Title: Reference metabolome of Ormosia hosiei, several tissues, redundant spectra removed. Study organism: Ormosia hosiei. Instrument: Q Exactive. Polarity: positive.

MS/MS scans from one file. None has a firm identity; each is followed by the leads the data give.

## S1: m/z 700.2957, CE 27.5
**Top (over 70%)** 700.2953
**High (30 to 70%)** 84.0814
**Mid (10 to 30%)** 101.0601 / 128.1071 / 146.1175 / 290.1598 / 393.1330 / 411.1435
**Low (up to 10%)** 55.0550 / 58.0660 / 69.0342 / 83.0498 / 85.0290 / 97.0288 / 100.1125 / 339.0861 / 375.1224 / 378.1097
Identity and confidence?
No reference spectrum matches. Tentative formulas, best first: C36H46NO13+, score 0.35. Low-mass fragments fit 146.1175 C7H16NO2+, 128.1071 C7H14NO+, 101.0601 C5H9O2+, 85.0290 C4H5O2+, 84.0814 C5H10N+.

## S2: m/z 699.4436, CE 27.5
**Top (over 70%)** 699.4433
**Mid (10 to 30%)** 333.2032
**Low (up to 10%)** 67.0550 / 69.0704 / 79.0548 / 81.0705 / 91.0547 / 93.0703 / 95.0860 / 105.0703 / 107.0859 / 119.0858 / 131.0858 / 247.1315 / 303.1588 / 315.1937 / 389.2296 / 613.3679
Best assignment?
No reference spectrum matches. Tentative formulas, best first: C39H64NaO9+, score 0.31; C36H63N2O11+, score 0.11. Low-mass fragments fit 105.0703 C8H9+, 93.0703 C7H9+, 91.0547 C7H7+, 81.0705 C6H9+, 79.0548 C6H7+.

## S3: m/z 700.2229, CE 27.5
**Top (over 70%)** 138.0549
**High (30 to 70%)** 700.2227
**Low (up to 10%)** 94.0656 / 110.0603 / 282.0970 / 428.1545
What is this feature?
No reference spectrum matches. Tentative formulas, best first: C34H38NO15+, score 0.71. Low-mass fragments fit 138.0549 C7H8NO2+.

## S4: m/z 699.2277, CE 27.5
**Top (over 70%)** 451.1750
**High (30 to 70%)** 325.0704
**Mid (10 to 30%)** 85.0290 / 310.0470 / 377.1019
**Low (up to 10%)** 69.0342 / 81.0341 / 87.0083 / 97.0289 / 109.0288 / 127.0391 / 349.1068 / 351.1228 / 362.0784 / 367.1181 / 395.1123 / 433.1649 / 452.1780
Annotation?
Peaks explained: 451.1750 C26H27O7+, 377.1019 C22H17O6+, 325.0704 C18H13O6+. Ion formula probably C35H39O15+.

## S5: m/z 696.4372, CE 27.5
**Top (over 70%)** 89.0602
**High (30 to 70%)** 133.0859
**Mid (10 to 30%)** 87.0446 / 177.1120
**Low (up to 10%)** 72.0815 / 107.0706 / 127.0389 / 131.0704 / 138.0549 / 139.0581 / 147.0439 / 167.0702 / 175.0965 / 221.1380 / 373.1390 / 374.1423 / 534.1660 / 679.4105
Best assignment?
Assigned ions: 177.1120 C8H17O4+, 133.0859 C6H13O3+, 89.0602 C4H9O2+, 87.0446 C4H7O2+. [M+NH4]+ of C30H62O16, probably HO-PEG15-OH, OCCOCCOCCOCCOCCOCCOCCOCCOCCOCCOCCOCCOCCOCCOCCO. Class: Organooxygen compounds.
Possible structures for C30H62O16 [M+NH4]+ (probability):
- HO-PEG15-OH, OCCOCCOCCOCCOCCOCCOCCOCCOCCOCCOCCOCCOCCOCCOCCO, p=0.86
- not listed, p=0.14

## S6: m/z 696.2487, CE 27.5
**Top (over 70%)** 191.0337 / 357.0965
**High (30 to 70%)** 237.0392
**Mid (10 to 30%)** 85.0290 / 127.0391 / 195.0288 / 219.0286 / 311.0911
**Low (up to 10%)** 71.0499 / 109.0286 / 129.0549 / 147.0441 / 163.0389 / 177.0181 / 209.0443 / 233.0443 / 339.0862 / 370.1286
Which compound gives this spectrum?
Fragments: 357.0965 C19H17O7+, 237.0392 C11H9O6+, 191.0337 C10H7O4+. Ion formula probably C32H42NO16+.

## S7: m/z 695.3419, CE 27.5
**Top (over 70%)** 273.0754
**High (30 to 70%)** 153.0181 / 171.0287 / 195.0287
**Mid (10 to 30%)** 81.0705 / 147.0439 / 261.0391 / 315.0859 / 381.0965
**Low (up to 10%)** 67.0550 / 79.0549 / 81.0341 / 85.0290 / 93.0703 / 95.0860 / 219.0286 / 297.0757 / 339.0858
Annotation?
C39H51O11+; most likely C39H50O11 as [M+H]+. No structure assigned.
Possible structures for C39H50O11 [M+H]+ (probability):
- CCC=CCC=CCC=CCCCCCCCC(=O)OCC1OC(Oc2cc(O)c3c(c2)OC(c2ccc(O)cc2)CC3=O)C(O)C(O)C1O (in silico), p=0.11
- not listed, p=0.89

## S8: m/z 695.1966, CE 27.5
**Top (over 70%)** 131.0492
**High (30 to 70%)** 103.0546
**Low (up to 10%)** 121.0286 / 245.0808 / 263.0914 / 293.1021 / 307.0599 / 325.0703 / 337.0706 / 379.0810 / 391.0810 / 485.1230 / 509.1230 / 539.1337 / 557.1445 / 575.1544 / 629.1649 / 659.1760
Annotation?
C35H35O15+; most likely C35H34O15 as [M+H]+. No structure assigned. Class: Flavonoids.
Possible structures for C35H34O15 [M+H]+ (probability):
- O=C(C=Cc1ccccc1)OC1C(c2c(O)c(C3OCC(O)C(O)C3O)c(O)c3c(=O)cc(-c4ccc(O)cc4)oc23)OC(CO)C(O)C1O (in silico), p=0.08
- O=C(C=Cc1ccccc1)OC1C(c2c(O)c(C3OCC(O)C(O)C3O)c3oc(-c4ccc(O)cc4)cc(=O)c3c2O)OC(CO)C(O)C1O (in silico), p=0.07
- not listed, p=0.85

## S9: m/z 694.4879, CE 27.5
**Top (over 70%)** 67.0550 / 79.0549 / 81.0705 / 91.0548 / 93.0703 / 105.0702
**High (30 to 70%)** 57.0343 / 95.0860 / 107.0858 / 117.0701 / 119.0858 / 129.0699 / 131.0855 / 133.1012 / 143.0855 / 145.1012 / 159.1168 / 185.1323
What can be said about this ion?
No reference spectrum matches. Tentative formulas, best first: C39H68NO9+, score 0.69. Top candidate: [M+H]+ of C39H67NO9. Assuming C39H68NO9+: fragments: 105.0702 C8H9+, 91.0548 C7H7+, 81.0705 C6H9+, 79.0549 C6H7+.

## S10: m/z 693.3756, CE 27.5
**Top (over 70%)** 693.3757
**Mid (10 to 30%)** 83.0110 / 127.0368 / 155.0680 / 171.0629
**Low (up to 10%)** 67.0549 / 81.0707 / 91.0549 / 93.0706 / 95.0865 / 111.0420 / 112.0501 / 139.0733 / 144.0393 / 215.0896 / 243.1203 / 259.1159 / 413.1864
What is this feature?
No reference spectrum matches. Formula: undetermined. Low-mass fragments fit 112.0501 C4H6N3O+, 93.0706 C7H9+, 91.0549 C7H7+.

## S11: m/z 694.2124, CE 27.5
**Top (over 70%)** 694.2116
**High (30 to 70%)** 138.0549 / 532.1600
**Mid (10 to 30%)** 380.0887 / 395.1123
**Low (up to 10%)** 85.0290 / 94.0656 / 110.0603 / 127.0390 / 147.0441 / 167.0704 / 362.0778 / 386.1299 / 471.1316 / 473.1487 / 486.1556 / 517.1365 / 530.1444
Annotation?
Ion formula probably C35H36NO14+.

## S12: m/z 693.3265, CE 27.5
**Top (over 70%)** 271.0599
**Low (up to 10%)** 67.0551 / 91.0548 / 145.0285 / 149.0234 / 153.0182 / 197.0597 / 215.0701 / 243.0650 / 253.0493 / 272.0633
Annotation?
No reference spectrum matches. Tentative formulas, best first: C39H49O11+, score 0.59. Top candidate: [M+H]+ of C39H48O11.

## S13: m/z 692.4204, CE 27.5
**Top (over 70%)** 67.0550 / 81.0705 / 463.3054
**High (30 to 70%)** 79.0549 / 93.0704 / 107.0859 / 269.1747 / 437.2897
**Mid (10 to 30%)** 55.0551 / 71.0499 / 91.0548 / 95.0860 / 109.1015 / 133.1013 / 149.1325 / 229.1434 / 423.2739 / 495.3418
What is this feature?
Ion formula probably C34H62NO13+.

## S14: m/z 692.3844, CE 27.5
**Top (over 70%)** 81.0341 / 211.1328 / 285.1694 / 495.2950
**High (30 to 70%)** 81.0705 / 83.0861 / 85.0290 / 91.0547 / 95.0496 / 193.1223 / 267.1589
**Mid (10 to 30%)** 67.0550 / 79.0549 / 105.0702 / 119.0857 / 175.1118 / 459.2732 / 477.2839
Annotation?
Tentatively the lipid MGDG 24:4;O4 (C33H54O14, [M+NH4]+).

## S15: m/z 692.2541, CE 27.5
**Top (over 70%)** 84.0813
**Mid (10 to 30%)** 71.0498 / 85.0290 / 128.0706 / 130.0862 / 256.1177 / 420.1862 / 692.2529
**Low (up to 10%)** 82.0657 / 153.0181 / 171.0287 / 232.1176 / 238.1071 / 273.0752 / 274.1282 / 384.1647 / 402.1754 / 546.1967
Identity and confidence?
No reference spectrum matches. Tentative formulas, best first: C33H42NO15+, score 0.64. Assuming C33H42NO15+: assigned ions: 420.1862 C18H30NO10+, 402.1754 C18H28NO9+, 274.1282 C12H20NO6+, 256.1177 C12H18NO5+, 85.0290 C4H5O2+, 71.0498 C4H7O+.
